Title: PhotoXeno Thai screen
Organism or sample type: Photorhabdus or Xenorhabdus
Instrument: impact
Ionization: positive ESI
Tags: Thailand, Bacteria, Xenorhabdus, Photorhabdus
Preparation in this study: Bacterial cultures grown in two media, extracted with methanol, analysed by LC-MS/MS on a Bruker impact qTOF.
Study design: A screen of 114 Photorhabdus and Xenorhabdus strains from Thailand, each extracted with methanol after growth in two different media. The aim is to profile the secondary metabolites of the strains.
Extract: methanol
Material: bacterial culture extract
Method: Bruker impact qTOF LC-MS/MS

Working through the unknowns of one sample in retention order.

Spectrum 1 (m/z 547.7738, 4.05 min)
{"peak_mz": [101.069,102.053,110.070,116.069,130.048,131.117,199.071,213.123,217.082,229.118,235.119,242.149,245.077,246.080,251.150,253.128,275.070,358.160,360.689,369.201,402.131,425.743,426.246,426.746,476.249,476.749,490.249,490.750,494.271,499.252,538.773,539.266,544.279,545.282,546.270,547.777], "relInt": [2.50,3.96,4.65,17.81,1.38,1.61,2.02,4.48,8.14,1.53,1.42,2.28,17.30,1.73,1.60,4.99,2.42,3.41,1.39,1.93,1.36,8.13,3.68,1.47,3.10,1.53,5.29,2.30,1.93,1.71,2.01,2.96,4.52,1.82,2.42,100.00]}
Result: Fragments with one fitting formula: 116.069 C5H10NO2+, 102.053 C4H8NO2+, 101.069 C4H9N2O+.

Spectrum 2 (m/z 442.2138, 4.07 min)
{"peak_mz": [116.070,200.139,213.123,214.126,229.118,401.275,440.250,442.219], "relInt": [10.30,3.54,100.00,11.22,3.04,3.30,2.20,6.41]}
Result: Ranked ion formulas (unconfirmed): C24H32N3O3S+, score 0.19. Fragments with one fitting formula: 116.070 C5H10NO2+.

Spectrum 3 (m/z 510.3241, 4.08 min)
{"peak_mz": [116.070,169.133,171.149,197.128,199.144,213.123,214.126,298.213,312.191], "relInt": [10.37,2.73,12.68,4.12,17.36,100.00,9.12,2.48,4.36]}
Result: Fragments: 213.123 C10H17N2O3+, 199.144 C10H19N2O2+. Likely CC(C)C(N)C(=O)NC(C(=O)NC(C(=O)N1CCCC1C(=O)N1CCCC1C(=O)O)C(C)C)C(C)C or a close isomer (C25H43N5O6, [M+H]+). Likely class: Polypeptides.
Possible structures for C25H43N5O6 [M+H]+ (probability): 0.78 CC(C)C(N)C(=O)NC(C(=O)NC(C(=O)N1CCCC1C(=O)N1CCCC1C(=O)O)C(C)C)C(C)C; 0.22 none of these

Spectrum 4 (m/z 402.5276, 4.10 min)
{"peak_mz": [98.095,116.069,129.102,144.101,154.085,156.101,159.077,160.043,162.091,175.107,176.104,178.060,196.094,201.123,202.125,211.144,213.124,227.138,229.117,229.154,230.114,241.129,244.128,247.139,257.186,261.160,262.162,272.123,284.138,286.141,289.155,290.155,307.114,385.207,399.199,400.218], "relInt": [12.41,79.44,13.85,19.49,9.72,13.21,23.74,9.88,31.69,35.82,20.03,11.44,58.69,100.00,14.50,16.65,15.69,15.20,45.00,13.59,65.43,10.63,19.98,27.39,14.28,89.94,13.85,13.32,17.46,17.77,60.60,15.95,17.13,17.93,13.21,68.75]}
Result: Fragments with one fitting formula: 116.069 C5H10NO2+, 98.095 C6H12N+.

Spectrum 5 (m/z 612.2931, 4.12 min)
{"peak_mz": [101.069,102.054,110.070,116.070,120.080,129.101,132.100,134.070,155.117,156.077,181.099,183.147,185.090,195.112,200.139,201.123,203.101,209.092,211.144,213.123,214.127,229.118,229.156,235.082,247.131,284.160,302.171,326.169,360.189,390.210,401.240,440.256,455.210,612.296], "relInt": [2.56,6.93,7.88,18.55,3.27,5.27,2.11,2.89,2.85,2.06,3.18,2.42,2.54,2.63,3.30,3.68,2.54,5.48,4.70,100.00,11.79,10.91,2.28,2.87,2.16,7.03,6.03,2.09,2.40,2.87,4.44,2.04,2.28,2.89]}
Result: Fragments with one fitting formula: 116.070 C5H10NO2+, 102.054 C4H8NO2+.

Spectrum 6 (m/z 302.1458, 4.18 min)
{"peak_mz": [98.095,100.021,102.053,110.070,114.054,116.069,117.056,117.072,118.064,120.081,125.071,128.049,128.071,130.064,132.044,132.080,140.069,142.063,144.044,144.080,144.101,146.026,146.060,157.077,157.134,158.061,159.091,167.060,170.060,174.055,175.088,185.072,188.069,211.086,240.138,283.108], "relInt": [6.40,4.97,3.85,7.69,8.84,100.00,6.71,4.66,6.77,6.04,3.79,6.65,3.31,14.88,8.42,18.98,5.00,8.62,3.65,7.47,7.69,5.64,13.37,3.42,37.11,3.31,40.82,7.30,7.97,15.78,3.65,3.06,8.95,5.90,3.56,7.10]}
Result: Ranked ion formulas (unconfirmed): C16H20N3O3+, score 0.46. Fragments with one fitting formula: 116.069 C5H10NO2+, 98.095 C6H12N+.

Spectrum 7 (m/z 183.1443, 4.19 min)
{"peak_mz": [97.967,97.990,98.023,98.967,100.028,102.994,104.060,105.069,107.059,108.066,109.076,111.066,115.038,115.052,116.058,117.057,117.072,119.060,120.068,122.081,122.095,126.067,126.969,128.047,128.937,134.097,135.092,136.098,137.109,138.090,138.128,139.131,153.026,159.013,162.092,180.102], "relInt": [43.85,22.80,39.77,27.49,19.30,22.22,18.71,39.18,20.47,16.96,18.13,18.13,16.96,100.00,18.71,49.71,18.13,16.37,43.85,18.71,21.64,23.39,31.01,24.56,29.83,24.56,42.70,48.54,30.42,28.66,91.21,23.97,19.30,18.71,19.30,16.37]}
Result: Unassigned.

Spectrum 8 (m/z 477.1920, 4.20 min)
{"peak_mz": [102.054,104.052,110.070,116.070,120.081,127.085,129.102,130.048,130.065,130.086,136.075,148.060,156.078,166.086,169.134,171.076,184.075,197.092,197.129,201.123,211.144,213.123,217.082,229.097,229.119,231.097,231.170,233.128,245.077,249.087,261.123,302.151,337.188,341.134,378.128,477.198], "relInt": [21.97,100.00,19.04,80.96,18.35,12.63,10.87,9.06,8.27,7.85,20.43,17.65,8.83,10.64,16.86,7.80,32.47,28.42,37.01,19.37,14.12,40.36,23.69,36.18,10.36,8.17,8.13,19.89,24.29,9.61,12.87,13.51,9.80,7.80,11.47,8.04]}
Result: Fragments with one fitting formula: 116.070 C5H10NO2+, 102.054 C4H8NO2+.

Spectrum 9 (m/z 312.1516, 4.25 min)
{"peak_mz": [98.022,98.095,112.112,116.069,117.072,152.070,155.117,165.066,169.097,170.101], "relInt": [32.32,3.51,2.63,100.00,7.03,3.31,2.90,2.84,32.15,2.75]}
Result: C14H22N3O5+; most likely C14H21N3O5 as [M+H]+. No structure assigned. Likely class: Carboxylic acids and derivatives.

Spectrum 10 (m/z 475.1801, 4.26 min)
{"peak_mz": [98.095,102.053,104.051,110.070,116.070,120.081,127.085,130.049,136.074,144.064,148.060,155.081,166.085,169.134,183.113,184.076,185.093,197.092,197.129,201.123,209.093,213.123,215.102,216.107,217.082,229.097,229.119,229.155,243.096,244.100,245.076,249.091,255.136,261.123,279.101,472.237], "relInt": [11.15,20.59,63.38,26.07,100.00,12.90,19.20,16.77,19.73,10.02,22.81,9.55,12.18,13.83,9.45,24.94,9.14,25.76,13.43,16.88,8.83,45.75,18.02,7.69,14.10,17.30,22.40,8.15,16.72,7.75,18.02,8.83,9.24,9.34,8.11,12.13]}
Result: Fragments with one fitting formula: 116.070 C5H10NO2+, 102.053 C4H8NO2+, 98.095 C6H12N+.

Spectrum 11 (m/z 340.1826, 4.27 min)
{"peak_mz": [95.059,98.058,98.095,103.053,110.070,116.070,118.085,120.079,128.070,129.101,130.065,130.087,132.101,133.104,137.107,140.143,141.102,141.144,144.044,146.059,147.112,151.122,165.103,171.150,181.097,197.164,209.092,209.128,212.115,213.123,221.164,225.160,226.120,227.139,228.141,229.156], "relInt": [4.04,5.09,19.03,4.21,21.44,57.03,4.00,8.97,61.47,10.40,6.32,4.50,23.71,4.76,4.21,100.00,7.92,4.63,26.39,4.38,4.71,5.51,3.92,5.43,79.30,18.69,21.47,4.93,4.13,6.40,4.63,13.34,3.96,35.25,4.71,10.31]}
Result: Ranked ion formulas (unconfirmed): C16H26N3O5+, score 0.08. Fragments with one fitting formula: 140.143 C9H18N+, 116.070 C5H10NO2+, 98.095 C6H12N+.

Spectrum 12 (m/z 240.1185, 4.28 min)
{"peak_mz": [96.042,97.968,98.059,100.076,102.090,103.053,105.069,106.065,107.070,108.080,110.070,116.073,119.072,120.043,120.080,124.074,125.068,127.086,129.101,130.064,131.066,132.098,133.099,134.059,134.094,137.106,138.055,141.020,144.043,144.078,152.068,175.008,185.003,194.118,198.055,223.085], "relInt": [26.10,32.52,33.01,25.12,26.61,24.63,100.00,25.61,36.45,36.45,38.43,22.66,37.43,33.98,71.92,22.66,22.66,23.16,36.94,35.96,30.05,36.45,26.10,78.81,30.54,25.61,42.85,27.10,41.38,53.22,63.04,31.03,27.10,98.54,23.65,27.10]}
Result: C12H18NO4+; most likely C12H17NO4 as [M+H]+. No structure assigned. A better scan would help confirm this.
Possible structures for C12H17NO4 [M+H]+ (probability): 0.13 CC1=C(C(=O)O)C(C(C)C)C(C(=O)O)=C(C)N1; 0.08 CCCC1C(C(=O)O)=C(C)NC(C)=C1C(=O)O; 0.79 none of these

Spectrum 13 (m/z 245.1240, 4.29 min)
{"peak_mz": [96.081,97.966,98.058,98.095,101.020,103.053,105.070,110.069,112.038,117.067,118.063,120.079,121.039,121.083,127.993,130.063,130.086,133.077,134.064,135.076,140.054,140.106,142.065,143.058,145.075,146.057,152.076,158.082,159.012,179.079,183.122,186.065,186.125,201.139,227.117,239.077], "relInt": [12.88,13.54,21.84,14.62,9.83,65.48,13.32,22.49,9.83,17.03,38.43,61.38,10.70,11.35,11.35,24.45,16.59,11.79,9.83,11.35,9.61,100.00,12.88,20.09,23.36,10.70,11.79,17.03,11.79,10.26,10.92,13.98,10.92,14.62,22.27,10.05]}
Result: C14H17N2O2+; most likely C14H16N2O2 as [M+H]+. No structure assigned. A better scan would help confirm this.

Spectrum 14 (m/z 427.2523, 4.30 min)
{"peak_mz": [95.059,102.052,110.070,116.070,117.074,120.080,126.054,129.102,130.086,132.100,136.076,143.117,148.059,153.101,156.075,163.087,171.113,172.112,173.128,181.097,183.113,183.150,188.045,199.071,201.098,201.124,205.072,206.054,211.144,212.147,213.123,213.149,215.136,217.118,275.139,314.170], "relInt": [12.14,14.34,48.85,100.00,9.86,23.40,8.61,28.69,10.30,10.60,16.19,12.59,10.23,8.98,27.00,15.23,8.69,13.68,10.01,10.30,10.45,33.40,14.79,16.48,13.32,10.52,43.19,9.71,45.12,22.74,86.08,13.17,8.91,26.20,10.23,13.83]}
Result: C20H35N4O6+; most likely C20H34N4O6 as [M+H]+. No structure assigned. A better scan would help confirm this.

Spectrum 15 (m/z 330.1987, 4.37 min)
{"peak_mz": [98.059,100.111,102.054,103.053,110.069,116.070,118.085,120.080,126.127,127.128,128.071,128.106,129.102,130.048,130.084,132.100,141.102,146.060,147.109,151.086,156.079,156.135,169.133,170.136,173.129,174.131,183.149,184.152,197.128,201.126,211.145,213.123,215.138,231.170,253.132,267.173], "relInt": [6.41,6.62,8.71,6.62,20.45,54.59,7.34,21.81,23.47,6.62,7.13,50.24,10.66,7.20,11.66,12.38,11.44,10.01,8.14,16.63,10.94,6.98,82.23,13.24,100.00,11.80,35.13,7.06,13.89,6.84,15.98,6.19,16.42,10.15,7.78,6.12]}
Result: Best ion formula, uncertain: C15H28N3O5+. A better scan would help confirm this.

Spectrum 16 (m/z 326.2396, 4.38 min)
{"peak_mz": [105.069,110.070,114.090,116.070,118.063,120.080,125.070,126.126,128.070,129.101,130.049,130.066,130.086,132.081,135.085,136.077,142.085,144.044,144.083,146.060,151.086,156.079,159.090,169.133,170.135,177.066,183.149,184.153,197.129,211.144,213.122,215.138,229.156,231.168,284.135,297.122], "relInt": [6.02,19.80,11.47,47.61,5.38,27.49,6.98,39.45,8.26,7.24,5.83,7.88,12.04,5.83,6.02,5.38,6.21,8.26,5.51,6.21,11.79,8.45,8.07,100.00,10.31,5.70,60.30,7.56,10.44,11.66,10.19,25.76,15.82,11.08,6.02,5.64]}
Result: Ranked ion formulas (unconfirmed): C17H32N3O3+, score 0.12. Fragments with one fitting formula: 126.126 C8H16N+, 116.070 C5H10NO2+.
